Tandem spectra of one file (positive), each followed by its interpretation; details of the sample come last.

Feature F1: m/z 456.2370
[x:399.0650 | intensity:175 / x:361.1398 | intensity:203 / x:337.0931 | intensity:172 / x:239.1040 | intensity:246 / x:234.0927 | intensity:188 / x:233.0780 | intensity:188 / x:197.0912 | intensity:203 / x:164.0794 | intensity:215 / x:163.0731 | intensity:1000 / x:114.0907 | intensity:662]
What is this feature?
Not annotated. Observed at 65 s.

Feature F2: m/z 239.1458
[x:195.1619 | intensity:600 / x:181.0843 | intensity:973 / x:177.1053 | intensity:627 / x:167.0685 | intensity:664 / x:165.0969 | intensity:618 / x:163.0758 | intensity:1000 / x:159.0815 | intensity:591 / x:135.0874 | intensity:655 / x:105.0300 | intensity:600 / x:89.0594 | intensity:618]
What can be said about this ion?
Unknown. Observed at 109 s.

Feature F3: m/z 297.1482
[x:287.1364 | intensity:67 / x:281.2220 | intensity:65 / x:278.1734 | intensity:59 / x:277.2139 | intensity:150 / x:228.0823 | intensity:67 / x:171.1042 | intensity:66 / x:133.0654 | intensity:152 / x:110.1055 | intensity:61 / x:109.0671 | intensity:63 / x:107.0478 | intensity:1000 | ion:C7H7O+]
Identity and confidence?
Best ion formula, uncertain: C19H21O3+. Estimated probability 0.56. Observed at 269 s.
Structure candidates for C19H20O3 [M+H]+, most likely first: Platyphyllenone, O=C(C=CCCc1ccc(O)cc1)CCc1ccc(O)cc1: 18% | something else: 82%

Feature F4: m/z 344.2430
[x:344.2464 | intensity:151 / x:326.2314 | intensity:312 | ion:C18H32NO4+ (H2O lost) / x:310.2098 | intensity:160 / x:309.2072 | intensity:161 / x:293.2185 | intensity:137 / x:165.0797 | intensity:151 / x:164.0770 | intensity:151 / x:163.0746 | intensity:1000 | ion:C10H11O2+ / x:125.0944 | intensity:159 / x:105.0334 | intensity:422 | ion:C7H5O+]
Annotation?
Best ion formula, uncertain: C18H34NO5+. Estimated probability 0.86. Observed at 251 s.

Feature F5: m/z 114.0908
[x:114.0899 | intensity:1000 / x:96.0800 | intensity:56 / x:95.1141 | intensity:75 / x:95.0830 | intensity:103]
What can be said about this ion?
Best ion formula, uncertain: C6H12NO+. Another ion of the same compound would help confirm this. Observed at 169 s.

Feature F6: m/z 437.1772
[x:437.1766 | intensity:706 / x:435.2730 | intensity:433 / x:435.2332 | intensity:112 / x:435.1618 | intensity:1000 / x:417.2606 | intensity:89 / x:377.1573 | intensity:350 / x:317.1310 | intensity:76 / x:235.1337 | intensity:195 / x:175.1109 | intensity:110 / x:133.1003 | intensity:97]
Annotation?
Likely formula C20H30O9 ([M+Na]+, ion C20H30NaO9+). Observed at 259 s.

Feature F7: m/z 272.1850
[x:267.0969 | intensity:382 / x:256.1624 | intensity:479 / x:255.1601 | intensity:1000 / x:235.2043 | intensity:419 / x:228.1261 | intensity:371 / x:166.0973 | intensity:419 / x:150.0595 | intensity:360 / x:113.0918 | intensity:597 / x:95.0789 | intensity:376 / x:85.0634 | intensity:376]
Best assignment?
No annotation. Observed at 273 s.

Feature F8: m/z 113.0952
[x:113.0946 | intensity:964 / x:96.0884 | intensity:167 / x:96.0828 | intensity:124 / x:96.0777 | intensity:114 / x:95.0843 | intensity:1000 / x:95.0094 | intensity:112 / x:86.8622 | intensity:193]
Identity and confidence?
Losses from the precursor: H2O to 95.0843. By mass alone: 95.0843 C7H11+. Observed at 162 s.

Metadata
Species: Homo sapiens
Acquired on: maXis
Preparation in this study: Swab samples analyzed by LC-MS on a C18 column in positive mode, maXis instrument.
Method: C18 column, positive mode, maXis
Material: skin swab, eye
Dataset: Surferbiome London
